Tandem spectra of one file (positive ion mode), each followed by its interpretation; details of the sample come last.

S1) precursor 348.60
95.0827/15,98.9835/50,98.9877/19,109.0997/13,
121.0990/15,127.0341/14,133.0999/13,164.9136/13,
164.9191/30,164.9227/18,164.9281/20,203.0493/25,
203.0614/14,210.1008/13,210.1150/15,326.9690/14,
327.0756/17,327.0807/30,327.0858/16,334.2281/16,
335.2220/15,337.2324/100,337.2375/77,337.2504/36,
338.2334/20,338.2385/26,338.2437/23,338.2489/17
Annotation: Formula: undetermined. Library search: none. Retention 12.6 min.

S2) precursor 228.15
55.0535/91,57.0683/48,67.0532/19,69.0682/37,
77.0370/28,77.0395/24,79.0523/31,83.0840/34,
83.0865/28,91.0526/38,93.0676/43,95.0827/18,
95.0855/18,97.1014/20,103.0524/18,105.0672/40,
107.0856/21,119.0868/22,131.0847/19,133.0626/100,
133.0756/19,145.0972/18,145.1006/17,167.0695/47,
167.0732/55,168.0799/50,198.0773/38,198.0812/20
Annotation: By mass alone: 107.0856 C8H11+, 97.1014 C7H13+, 95.0855 C7H11+. Formula: undetermined. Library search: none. Retention 12.6 min.

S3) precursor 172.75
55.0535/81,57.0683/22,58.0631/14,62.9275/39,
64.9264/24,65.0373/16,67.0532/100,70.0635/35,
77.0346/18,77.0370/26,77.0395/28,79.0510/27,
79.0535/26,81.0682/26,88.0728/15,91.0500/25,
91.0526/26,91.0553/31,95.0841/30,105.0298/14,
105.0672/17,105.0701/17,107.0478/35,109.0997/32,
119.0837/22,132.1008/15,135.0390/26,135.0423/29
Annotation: Formula: undetermined. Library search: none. Retention 12.6 min.

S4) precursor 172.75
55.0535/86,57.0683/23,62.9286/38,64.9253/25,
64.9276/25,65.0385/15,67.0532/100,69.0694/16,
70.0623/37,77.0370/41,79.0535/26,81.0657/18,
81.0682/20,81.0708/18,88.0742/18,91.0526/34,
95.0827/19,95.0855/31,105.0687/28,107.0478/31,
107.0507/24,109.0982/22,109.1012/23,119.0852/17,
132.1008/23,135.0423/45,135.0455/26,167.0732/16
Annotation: Formula: undetermined. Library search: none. Retention 12.6 min.

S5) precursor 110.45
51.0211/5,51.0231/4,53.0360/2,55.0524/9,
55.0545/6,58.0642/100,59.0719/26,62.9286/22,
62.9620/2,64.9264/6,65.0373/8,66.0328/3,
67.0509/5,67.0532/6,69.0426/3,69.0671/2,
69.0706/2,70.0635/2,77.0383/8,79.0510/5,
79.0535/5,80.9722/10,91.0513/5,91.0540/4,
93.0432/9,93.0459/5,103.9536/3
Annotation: Formula: undetermined. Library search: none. Retention 12.6 min.

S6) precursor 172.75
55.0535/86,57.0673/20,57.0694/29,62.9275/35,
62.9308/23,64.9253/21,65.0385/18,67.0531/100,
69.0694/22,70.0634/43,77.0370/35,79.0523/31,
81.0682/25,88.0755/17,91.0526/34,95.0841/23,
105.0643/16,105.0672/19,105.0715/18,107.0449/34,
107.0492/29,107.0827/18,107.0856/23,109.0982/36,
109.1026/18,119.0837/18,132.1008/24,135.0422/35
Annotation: Formula: undetermined. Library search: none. Retention 12.6 min.

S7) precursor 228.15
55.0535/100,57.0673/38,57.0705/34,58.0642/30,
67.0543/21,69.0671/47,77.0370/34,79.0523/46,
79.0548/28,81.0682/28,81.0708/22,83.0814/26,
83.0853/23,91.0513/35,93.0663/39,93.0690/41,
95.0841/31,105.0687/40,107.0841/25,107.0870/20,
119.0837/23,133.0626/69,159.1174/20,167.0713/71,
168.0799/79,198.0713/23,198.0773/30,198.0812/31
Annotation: By mass alone: 159.1174 C12H15+, 83.0853 C6H11+, 67.0543 C5H7+. Formula: undetermined. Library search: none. Retention 12.6 min.

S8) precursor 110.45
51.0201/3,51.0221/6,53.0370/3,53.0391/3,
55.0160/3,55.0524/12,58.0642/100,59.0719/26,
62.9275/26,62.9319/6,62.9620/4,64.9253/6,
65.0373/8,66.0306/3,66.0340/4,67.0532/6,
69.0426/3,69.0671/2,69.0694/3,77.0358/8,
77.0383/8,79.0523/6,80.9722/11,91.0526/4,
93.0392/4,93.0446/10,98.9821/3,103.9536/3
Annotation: Formula: undetermined. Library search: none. Retention 12.6 min.

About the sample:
Study organism: Water
Method: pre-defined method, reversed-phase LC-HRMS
Material: drinking water passive sampler extract
